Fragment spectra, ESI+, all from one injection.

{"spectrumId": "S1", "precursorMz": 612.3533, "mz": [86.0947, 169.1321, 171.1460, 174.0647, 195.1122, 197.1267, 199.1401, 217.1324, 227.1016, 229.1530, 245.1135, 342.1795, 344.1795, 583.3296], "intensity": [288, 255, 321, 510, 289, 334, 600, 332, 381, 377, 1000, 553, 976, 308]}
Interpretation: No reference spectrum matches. Formula: undetermined. Retention 2.9 min.

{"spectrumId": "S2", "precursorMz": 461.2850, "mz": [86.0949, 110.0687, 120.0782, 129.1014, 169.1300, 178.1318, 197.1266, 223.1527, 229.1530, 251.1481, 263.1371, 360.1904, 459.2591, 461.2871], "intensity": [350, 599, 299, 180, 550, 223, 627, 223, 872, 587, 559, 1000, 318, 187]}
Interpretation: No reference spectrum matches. Formula: undetermined. Retention 2.5 min.

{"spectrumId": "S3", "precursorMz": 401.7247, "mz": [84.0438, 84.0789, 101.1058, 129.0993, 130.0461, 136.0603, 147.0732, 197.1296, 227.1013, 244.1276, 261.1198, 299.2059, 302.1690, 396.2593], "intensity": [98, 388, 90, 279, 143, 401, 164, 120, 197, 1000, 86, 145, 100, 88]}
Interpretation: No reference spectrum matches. Formula: undetermined. Fragments with one fitting formula: 101.1058 C5H13N2+, 84.0438 C4H6NO+. Retention 2.2 min.

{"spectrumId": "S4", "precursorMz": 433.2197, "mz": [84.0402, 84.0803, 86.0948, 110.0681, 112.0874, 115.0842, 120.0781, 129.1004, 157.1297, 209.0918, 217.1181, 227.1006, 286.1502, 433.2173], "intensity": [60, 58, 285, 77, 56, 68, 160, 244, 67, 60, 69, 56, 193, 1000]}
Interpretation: Tentative composition C20H29N6O5+. Retention 2.2 min.
Peak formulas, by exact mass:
  433.2173: C20H29N6O5+ (precursor)
  286.1502: C11H20N5O4+
  209.0918: C10H13N2O3+
  112.0874: C5H10N3+
  84.0803: C5H10N+

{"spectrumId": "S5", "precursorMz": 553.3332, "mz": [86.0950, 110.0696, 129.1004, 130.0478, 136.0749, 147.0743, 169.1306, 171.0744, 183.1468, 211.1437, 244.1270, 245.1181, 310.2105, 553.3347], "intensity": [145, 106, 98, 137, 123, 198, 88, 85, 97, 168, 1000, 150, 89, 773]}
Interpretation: [M+H]+ of C26H44N6O7; a weak lead is CC(C)CC(N)C(=O)N1CCCC1C(=O)NC(C(=O)N1CCCC1C(=O)NC(CCC(N)=O)C(=O)O)C(C)C or something close to it. Retention 2.4 min.
Chance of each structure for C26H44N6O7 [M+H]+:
  CC(C)CC(N)C(=O)N1CCCC1C(=O)NC(C(=O)N1CCCC1C(=O)NC(CCC(N)=O)C(=O)O)C(C)C 0.54
  CCC(C)C(N)C(=O)N1CCCC1C(=O)NC(C(=O)N1CCCC1C(=O)NC(CCC(N)=O)C(=O)O)C(C)C (in silico) 0.05
  not listed 0.41
Peak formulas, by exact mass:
  553.3347: C26H45N6O7+ (precursor)
  310.2105: C16H28N3O3+
  211.1437: C11H19N2O2+
  136.0749: C8H10NO+
  86.0950: C5H12N+

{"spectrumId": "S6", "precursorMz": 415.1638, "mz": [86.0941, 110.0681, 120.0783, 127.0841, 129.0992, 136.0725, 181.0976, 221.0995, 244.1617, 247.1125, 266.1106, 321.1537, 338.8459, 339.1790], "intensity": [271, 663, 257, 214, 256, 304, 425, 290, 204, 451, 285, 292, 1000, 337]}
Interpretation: Tentative composition C17H27N4O6S+. A better scan would help confirm this. Retention 2.2 min.
Peak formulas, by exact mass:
  339.1790: C16H25N3O5+•
  321.1537: C15H21N4O4+ loss of C2H6O2S
  221.0995: C13H17OS+
  181.0976: C9H13N2O2+

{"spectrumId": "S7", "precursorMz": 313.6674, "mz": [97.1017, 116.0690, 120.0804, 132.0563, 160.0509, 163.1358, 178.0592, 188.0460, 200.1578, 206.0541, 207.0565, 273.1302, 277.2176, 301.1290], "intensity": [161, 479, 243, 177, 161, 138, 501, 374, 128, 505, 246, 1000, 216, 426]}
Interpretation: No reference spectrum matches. Formula: undetermined. Fragments with one fitting formula: 97.1017 C7H13+. Retention 3.1 min.

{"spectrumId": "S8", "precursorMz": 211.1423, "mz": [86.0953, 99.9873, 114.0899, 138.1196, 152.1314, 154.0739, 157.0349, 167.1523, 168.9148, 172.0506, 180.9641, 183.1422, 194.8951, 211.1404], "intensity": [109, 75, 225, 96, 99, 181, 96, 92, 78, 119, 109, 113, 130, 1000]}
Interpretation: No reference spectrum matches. Formula: undetermined. Losses from the precursor: CO2 to 167.1523. Fragments with one fitting formula: 86.0953 C5H12N+. Retention 5.4 min.

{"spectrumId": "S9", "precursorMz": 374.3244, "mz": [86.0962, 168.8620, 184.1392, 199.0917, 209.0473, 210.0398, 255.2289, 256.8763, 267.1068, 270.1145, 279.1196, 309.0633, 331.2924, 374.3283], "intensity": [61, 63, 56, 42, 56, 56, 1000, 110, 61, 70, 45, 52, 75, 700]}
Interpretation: The ion is C21H44NO4+. A better scan would help confirm this. Much of the strong signal is not assigned to this ion. Retention 4.2 min.

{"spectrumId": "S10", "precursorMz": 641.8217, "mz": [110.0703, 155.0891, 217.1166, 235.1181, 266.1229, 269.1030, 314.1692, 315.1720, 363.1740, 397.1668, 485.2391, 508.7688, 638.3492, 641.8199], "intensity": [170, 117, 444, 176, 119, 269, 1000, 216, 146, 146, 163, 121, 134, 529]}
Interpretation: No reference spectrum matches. Formula: undetermined. Retention 2.3 min.

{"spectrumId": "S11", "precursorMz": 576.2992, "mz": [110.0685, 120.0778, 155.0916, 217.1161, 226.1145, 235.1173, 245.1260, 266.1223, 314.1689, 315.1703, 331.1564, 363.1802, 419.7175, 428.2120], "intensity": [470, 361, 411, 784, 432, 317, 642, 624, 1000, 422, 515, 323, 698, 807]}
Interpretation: Tentative composition C28H42N5O8+. A better scan would help confirm this. Retention 2.2 min.
Peak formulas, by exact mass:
  428.2120: C18H30N5O7+
  363.1802: C20H27O6+
  314.1689: C14H24N3O5+
  226.1145: C5H16N5O5+
  155.0916: C6H11N4O+

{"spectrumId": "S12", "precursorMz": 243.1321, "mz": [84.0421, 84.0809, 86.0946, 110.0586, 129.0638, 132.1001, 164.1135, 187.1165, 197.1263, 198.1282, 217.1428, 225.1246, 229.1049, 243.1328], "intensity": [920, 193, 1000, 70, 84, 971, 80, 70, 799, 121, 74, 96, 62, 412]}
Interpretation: The ion is C11H19N2O4+. A better scan would help confirm this. Retention 2.3 min.

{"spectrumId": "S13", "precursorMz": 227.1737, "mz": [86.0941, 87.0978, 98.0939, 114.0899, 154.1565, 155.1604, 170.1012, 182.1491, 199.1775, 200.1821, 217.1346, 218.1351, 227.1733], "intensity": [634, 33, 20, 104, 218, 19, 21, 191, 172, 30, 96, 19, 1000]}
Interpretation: Tentative composition C12H23N2O2+. A better scan would help confirm this. Retention 2.8 min.

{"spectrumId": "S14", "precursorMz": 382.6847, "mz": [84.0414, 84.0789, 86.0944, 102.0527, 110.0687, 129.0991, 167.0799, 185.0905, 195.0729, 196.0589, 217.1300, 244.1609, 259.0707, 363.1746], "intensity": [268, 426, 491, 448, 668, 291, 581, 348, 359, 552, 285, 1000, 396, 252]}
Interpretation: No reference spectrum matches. Formula: undetermined. Retention 2.2 min.

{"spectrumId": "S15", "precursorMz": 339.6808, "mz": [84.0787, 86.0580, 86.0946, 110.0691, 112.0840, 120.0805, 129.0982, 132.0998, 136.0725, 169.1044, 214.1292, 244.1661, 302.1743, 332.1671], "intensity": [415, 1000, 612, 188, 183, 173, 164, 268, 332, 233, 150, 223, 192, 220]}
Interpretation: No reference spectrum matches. Formula: undetermined. Retention 2.3 min.

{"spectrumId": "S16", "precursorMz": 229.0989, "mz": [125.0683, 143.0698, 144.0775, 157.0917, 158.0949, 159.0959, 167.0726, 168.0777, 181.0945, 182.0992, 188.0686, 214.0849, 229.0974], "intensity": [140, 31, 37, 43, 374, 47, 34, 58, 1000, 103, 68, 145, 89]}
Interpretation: The ion is C10H17N2O2S+. A better scan would help confirm this. Much of the strong signal is not assigned to this ion. Retention 2.2 min.

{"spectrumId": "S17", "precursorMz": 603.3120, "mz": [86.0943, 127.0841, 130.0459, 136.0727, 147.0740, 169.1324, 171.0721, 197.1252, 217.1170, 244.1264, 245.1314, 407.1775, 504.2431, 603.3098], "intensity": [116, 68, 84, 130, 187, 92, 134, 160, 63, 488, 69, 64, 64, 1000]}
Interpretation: Likely formula C29H42N6O8 ([M+H]+, ion C29H43N6O8+). A better scan would help confirm this. Retention 2.3 min.
Chance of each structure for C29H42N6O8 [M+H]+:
  CC(C)C(N)C(=O)N1CCCC1C(=O)NC(Cc1ccc(O)cc1)C(=O)N1CCCC1C(=O)NC(CCC(N)=O)C(=O)O 0.28
  CC(C)C(NC(=O)C1CCCN1)C(=O)NC(Cc1ccc(O)cc1)C(=O)NC(CCC(N)=O)C(=O)N1CCCC1C(=O)O (in silico) 0.03
  not listed 0.69
Peak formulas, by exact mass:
  603.3098: C29H43N6O8+ (precursor)
  504.2431: C24H34N5O7+ loss of C5H9NO
  407.1775: C20H27N2O7+
  244.1264: C8H16N6O3+•
  217.1170: C9H17N2O4+
  197.1252: C5H17N4O4+
  169.1324: C9H17N2O+

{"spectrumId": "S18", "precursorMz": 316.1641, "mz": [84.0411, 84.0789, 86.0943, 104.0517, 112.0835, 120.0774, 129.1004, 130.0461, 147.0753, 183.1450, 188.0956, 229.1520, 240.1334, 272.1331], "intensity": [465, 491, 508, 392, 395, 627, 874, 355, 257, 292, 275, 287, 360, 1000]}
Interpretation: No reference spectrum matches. Formula: undetermined. Fragments with one fitting formula: 147.0753 C5H11N2O3+. Retention 2.4 min.

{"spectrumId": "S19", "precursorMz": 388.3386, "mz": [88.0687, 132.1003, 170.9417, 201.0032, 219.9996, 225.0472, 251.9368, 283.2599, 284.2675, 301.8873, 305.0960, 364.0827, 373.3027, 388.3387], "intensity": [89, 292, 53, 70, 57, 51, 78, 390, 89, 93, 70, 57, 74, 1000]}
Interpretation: Tentative composition C22H46NO4+. A better scan would help confirm this. Retention 4.7 min.

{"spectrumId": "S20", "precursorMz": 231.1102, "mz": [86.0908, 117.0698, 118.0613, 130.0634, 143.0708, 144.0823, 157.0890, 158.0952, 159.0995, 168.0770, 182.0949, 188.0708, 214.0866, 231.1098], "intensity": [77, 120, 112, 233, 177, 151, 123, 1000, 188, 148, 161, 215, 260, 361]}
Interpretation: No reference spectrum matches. Formula: undetermined. Fragments with one fitting formula: 117.0698 C9H9+. Retention 2.2 min.

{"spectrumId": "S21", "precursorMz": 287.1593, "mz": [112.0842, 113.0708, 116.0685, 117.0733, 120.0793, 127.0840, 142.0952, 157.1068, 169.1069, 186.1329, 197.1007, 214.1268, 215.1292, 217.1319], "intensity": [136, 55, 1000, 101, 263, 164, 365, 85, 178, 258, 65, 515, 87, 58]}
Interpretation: Tentative composition C13H23N2O5+. This spectrum alone may not be enough to confirm it. Retention 2.4 min.

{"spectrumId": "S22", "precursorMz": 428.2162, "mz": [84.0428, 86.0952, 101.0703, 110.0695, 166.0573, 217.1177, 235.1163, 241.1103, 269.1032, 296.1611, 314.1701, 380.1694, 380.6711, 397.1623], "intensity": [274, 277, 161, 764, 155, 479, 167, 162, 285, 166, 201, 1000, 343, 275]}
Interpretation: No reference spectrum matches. Formula: undetermined. Fragments with one fitting formula: 101.0703 C4H9N2O+, 86.0952 C5H12N+. Retention 2.3 min.

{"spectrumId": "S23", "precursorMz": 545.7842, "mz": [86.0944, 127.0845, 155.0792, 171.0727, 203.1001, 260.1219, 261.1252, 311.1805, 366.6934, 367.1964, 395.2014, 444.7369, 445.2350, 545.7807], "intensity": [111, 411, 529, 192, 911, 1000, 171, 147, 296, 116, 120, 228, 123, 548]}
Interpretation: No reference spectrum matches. Formula: undetermined. Retention 2.2 min.

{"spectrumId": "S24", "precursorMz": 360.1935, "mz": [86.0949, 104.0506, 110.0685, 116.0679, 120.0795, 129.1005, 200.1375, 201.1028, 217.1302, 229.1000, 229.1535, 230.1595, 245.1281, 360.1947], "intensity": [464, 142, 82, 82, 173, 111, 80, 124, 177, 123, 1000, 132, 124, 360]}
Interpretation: Likely formula C16H29N3O4S ([M+H]+, ion C16H30N3O4S+). A better scan would help confirm this. Retention 2.4 min.
Chance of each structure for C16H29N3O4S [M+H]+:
  Met-Pro-Ile, CCC(C)C(NC(=O)C1CCCN1C(=O)C(N)CCSC)C(=O)O 0.21
  Met-Ile-Pro, CCC(C)C(NC(=O)C(N)CCSC)C(=O)N1CCCC1C(=O)O 0.11
  Met-Leu-Pro, CSCCC(N)C(=O)NC(CC(C)C)C(=O)N1CCCC1C(=O)O 0.06
  Met-Pro-Leu, CSCCC(N)C(=O)N1CCCC1C(=O)NC(CC(C)C)C(=O)O 0.06
  not listed 0.56
Peak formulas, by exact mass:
  360.1947: C16H30N3O4S+ (precursor)
  245.1281: C14H17N2O2+
  229.1535: C11H21N2O3+
  229.1000: C10H17N2O2S+
  200.1375: C9H18N3O2+

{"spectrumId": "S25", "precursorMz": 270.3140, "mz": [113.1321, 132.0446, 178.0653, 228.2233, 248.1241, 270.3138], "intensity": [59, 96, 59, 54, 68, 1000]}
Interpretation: Tentative composition C18H40N+. Retention 5.3 min.

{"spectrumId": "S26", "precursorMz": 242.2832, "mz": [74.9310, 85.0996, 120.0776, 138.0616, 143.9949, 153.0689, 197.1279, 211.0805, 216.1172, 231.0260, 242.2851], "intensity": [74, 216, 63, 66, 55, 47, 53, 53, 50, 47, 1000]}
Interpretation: The ion is C16H36N+. Retention 4.6 min.

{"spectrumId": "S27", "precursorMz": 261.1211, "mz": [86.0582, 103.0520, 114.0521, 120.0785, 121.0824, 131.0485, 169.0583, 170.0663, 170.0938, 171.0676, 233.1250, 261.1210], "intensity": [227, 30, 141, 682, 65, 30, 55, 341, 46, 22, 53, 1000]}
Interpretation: The ion is C14H17N2O3+. A better scan would help confirm this. Retention 2.3 min.

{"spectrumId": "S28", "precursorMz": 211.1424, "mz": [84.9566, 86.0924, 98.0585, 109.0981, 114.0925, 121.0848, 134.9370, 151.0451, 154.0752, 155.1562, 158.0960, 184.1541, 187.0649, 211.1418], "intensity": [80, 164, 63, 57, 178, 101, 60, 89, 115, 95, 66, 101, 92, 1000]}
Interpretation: The ion is C11H19N2O2+. A better scan would help confirm this. Retention 3.5 min.

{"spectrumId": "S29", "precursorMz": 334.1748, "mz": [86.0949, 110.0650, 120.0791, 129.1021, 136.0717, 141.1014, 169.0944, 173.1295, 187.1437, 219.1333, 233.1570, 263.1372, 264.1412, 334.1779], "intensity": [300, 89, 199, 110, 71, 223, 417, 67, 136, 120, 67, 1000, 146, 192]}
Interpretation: Likely formula C17H23N3O4 ([M+H]+, ion C17H24N3O4+). A better scan would help confirm this. Retention 2.3 min.
Chance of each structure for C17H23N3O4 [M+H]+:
  Phe-Ala-Pro, CC(NC(=O)C(N)Cc1ccccc1)C(=O)N1CCCC1C(=O)O 0.17
  Ala-Phe-Pro, CC(N)C(=O)NC(Cc1ccccc1)C(=O)N1CCCC1C(=O)O 0.14
  not listed 0.69
Peak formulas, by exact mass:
  334.1779: C17H24N3O4+ (precursor)
  263.1372: C14H19N2O3+ loss of C3H5NO
  219.1333: C9H19N2O4+
  187.1437: C9H19N2O2+
  141.1014: C7H13N2O+
  136.0717: C3H10N3O3+
  129.1021: C6H13N2O+

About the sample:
Organism listed for the study: Homo sapiens
Acquired on: maXis
Preparation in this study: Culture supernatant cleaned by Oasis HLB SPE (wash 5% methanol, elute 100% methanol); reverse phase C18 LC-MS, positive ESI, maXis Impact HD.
Sample metadata: extract: SPE, 100% methanol elution; setting: anaerobic; material: culture supernatant; strain: Bifidobacterium longum subsp. longum 2-2B; medium: brain heart infusion broth; method: C18 reverse phase, positive ESI, maXis Impact HD
Title: HMP cultures full set
